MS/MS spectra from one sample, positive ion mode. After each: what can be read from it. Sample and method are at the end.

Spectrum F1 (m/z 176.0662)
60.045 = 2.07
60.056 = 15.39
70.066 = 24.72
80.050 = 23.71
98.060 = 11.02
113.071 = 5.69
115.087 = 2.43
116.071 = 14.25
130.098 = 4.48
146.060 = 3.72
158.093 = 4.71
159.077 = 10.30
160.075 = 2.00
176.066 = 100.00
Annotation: Tentative composition C5H10N3O4+. Possibly formed in the source. Elutes at 0.4 min.

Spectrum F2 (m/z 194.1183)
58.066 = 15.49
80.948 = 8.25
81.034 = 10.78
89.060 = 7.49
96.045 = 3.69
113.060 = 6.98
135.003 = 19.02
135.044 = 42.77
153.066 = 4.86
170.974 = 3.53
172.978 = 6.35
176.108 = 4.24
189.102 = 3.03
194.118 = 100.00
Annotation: Tentative composition C11H16NO2+. Confidence 0.85. Elutes at 0.4 min.
Peak assignments: 58.066 = C3H8N+ loss of C8H8O2; 81.034 = C5H5O+ loss of C6H11NO; 96.045 = C5H6NO+ loss of C6H10O; 113.060 = C6H9O2+ loss of C5H7N; 135.044 = C8H7O2+ loss of C3H9N; 176.108 = C11H14NO+ loss of H2O; 194.118 = precursor

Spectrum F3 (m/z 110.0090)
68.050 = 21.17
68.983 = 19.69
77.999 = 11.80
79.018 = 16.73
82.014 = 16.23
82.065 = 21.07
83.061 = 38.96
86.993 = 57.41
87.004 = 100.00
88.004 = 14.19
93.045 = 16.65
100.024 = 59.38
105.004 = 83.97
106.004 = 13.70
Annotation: Likely magnesium adduct ion: MgC3H4NO2+. Confidence 0.79. Elutes at 0.4 min.

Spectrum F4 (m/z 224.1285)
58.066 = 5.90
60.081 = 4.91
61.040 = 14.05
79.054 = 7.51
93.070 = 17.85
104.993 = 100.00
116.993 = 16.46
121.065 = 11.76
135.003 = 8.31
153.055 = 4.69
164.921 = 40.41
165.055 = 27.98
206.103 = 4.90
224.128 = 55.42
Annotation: Tentative composition C12H18NO3+. Much of the strong signal is not assigned to this ion. Elutes at 0.3 min.

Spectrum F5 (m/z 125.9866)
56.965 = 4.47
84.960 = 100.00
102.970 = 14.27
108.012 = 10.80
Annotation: Likely calcium adduct ion: CaC3H4NO2+. Confidence 0.65. Elutes at 0.3 min.

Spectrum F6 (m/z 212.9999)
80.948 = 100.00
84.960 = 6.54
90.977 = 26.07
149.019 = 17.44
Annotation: Reads as inorganic or metal-containing ion. Confidence 0.80. Elutes at 0.4 min.

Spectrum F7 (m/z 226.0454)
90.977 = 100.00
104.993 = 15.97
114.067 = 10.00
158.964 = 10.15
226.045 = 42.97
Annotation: Reads as inorganic or metal-containing ion. Confidence 0.80. Elutes at 0.4 min.

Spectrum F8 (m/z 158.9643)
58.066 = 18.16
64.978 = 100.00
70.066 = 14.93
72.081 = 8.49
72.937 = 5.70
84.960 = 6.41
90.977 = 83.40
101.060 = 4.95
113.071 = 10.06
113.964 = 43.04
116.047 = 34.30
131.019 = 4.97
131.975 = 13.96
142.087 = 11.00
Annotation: Reads as inorganic or metal-containing ion. This scan alone may not settle the call. Confidence 0.78. Elutes at 0.3 min.

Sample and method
Sample origin: Homo sapiens
Mass spectrometer: Q Exactive
Sample: material: serum
Dataset: U19 T1000 Serum Untargeted Metabolomics
Accession: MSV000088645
